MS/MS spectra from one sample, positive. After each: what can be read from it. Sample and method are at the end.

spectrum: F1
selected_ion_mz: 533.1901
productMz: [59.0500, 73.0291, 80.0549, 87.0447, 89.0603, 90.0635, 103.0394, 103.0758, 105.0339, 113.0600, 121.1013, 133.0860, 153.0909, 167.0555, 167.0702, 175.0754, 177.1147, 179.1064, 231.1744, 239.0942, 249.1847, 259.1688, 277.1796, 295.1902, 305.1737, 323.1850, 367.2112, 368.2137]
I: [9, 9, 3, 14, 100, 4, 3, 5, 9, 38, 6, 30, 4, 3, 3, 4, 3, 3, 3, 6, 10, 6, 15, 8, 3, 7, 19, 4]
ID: By mass alone: 121.1013 C9H13+, 113.0600 C6H9O2+, 89.0603 C4H9O2+, 87.0447 C4H7O2+, 73.0291 C3H5O2+, 59.0500 C3H7O+. Possible markers: 89.0603 (polyethylene glycol unit). No confident formula. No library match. RT 605 s.

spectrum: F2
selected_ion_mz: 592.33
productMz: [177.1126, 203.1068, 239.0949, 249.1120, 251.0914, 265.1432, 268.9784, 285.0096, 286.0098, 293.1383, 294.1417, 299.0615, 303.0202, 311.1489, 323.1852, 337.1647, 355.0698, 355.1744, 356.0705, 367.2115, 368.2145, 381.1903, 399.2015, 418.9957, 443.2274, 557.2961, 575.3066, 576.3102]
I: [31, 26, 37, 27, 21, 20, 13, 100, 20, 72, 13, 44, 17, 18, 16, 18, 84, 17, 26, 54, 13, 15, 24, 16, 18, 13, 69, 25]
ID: Reads as siloxane background ion. Confidence 0.95. RT 606 s.

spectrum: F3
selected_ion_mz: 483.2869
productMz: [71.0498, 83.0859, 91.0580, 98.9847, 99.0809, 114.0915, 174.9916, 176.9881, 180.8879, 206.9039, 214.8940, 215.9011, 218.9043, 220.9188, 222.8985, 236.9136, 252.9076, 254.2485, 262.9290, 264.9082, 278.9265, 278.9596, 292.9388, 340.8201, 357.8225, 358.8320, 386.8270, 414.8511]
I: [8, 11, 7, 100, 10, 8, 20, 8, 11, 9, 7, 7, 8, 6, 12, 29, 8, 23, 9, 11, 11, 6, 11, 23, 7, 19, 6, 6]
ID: By mass alone: 114.0915 C6H12NO+, 99.0809 C6H11O+, 83.0859 C6H11+, 71.0498 C4H7O+. No confident formula. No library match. RT 606 s.

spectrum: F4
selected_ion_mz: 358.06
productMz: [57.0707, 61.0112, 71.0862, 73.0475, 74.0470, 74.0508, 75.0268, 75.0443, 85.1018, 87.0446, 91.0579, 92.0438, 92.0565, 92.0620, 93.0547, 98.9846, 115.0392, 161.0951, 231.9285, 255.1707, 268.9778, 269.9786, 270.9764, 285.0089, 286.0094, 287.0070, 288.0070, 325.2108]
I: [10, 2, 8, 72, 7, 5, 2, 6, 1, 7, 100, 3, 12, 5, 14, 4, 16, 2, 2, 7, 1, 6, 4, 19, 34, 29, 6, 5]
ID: By mass alone: 115.0392 C5H7O3+, 93.0547 C3H9O3+, 87.0446 C4H7O2+, 75.0443 C3H7O2+, 71.0862 C5H11+. No confident formula. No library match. RT 607 s.

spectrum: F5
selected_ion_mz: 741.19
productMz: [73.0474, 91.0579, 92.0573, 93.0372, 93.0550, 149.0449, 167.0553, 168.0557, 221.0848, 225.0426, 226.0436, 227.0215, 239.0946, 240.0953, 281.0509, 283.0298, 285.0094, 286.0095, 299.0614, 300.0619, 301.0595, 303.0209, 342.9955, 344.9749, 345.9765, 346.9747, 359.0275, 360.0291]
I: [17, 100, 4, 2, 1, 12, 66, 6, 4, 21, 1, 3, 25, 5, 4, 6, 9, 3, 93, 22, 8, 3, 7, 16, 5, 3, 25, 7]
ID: Reads as siloxane background ion. Confidence 0.95. RT 607 s.

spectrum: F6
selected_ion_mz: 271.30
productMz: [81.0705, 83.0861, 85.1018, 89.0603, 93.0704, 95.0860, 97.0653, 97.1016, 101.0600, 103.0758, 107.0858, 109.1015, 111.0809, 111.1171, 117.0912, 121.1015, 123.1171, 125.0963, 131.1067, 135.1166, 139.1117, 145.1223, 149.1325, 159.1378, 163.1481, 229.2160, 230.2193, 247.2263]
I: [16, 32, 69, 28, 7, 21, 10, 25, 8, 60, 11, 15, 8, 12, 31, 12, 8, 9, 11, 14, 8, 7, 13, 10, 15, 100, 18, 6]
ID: By mass alone: 85.1018 C6H13+. No confident formula. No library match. RT 607 s.

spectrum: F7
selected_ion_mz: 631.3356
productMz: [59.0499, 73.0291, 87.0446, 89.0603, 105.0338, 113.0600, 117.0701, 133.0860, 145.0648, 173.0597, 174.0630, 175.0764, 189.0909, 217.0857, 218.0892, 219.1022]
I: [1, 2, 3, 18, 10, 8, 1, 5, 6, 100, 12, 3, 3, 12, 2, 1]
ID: By mass alone: 113.0600 C6H9O2+, 89.0603 C4H9O2+. Possible markers: 89.0603 (polyethylene glycol unit). No confident formula. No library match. RT 608 s.

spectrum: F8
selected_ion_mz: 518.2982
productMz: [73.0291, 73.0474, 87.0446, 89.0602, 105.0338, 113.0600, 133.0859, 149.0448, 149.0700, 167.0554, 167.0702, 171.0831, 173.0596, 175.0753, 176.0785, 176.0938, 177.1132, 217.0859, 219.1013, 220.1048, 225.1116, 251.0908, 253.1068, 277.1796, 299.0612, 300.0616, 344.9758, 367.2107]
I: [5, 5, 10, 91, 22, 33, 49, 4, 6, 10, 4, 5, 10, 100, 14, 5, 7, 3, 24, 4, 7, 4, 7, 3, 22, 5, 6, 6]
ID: By mass alone: 113.0600 C6H9O2+, 89.0602 C4H9O2+, 87.0446 C4H7O2+, 73.0291 C3H5O2+. Possible markers: 89.0602 (polyethylene glycol unit). No confident formula. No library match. RT 608 s.

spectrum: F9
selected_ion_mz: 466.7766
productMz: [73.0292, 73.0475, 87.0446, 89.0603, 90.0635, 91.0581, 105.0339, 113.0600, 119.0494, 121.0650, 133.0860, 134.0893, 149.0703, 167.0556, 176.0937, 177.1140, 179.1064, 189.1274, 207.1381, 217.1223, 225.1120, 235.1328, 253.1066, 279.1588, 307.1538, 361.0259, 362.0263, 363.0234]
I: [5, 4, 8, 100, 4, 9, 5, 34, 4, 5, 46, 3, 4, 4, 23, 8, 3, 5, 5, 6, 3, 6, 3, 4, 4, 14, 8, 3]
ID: By mass alone: 121.0650 C8H9O+, 113.0600 C6H9O2+, 89.0603 C4H9O2+, 87.0446 C4H7O2+, 73.0292 C3H5O2+. Possible markers: 89.0603 (polyethylene glycol unit). No confident formula. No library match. RT 608 s.

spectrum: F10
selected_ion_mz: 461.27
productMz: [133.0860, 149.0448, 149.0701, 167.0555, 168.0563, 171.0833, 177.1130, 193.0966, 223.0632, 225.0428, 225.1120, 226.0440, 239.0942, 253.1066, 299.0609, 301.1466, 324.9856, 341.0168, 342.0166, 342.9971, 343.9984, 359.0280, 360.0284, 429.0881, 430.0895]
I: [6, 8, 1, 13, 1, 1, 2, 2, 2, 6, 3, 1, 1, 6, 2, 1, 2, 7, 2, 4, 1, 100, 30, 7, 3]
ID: Reads as siloxane background ion. Confidence 0.95. RT 608 s.

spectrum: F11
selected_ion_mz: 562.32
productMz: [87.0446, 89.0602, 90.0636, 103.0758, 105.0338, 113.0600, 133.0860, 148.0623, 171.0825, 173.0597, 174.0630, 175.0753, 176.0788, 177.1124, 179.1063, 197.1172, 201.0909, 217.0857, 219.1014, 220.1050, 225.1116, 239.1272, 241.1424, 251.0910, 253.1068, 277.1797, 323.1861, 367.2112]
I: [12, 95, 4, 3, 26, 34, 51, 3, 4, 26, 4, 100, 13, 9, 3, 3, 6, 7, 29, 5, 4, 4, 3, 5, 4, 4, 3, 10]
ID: By mass alone: 113.0600 C6H9O2+, 89.0602 C4H9O2+, 87.0446 C4H7O2+. Possible markers: 89.0602 (polyethylene glycol unit). No confident formula. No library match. RT 609 s.

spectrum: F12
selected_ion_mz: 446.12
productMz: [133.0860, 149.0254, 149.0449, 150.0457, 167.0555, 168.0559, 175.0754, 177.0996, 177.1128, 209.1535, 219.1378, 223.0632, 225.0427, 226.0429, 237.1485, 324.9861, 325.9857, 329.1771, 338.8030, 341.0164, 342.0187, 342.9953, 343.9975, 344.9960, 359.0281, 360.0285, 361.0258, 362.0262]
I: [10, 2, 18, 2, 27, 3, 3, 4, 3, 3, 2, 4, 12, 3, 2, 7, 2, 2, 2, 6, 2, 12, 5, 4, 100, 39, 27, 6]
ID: Reads as siloxane background ion. Confidence 0.95. RT 609 s.

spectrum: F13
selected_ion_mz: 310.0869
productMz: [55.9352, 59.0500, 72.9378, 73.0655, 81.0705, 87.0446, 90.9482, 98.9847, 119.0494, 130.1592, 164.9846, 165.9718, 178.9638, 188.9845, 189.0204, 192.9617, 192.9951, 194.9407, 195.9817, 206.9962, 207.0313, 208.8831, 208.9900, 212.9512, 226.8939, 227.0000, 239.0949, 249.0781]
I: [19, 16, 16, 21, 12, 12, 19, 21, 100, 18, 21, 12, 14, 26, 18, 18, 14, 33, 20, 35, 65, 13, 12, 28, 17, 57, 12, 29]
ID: Probably not a sample metabolite as such: iron adduct ion, FeC11H25NO3Cl+. Confidence 0.75. RT 609 s.

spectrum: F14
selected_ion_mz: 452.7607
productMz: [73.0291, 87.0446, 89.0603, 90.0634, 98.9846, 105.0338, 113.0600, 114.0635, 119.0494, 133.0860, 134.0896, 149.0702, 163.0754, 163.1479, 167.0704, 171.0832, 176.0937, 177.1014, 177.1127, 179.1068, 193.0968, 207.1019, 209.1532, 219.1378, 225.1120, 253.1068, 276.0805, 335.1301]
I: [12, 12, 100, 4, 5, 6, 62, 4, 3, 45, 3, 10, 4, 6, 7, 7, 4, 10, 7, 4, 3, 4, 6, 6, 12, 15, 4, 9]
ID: By mass alone: 113.0600 C6H9O2+, 89.0603 C4H9O2+, 87.0446 C4H7O2+, 73.0291 C3H5O2+. Possible markers: 89.0603 (polyethylene glycol unit). No confident formula. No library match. RT 609 s.

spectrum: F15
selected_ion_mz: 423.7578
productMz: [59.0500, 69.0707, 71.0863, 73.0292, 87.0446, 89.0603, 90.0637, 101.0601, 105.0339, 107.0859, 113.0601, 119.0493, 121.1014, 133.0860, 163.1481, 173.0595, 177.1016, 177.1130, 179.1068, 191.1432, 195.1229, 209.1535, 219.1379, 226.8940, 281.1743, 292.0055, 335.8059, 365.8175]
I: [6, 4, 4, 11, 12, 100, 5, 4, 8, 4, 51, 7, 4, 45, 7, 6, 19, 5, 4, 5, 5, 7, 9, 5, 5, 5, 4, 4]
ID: By mass alone: 163.1481 C12H19+, 113.0601 C6H9O2+, 89.0603 C4H9O2+, 87.0446 C4H7O2+, 73.0292 C3H5O2+, 59.0500 C3H7O+. Possible markers: 89.0603 (polyethylene glycol unit). No confident formula. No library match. RT 609 s.

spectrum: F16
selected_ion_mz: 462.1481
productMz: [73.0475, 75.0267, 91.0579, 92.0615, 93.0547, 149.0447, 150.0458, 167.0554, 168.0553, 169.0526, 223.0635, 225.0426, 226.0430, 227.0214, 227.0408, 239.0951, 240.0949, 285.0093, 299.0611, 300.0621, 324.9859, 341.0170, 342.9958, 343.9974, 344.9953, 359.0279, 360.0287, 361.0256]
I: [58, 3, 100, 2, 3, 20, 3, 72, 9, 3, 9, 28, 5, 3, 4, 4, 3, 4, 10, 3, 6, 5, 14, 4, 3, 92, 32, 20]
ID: Reads as siloxane background ion. Confidence 0.95. RT 610 s.

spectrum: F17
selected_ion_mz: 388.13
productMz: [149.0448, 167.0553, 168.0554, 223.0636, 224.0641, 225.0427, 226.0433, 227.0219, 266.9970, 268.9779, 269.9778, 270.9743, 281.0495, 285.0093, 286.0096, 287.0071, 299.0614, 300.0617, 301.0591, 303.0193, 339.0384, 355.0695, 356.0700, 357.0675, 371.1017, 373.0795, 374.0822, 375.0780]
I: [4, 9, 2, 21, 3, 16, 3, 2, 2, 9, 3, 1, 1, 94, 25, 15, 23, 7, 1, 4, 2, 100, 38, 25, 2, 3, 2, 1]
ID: Reads as siloxane background ion. Confidence 0.95. RT 610 s.

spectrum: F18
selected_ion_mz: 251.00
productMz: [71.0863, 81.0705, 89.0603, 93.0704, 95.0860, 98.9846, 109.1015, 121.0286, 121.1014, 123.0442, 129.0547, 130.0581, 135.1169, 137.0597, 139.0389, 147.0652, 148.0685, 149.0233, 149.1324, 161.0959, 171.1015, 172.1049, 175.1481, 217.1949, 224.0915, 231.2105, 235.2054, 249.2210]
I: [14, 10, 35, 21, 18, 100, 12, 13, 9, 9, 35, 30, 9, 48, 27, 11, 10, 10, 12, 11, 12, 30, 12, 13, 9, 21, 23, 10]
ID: No confident formula. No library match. RT 611 s.

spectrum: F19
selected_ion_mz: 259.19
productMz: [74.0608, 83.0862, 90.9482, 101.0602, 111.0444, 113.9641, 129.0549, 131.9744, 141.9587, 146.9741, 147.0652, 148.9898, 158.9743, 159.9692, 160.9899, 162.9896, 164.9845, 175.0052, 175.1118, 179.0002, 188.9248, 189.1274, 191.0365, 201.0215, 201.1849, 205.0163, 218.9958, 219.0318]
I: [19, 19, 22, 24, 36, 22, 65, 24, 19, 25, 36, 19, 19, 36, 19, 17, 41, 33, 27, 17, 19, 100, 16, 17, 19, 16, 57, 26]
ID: By mass alone: 129.0549 C6H9O3+, 101.0602 C5H9O2+, 83.0862 C6H11+. No confident formula. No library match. RT 611 s.

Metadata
Source: Theonella swinhoei
Instrument: Q Exactive
Preparation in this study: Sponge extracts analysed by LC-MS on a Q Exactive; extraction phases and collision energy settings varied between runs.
Study: Theonella swinhoei (white chemotype)
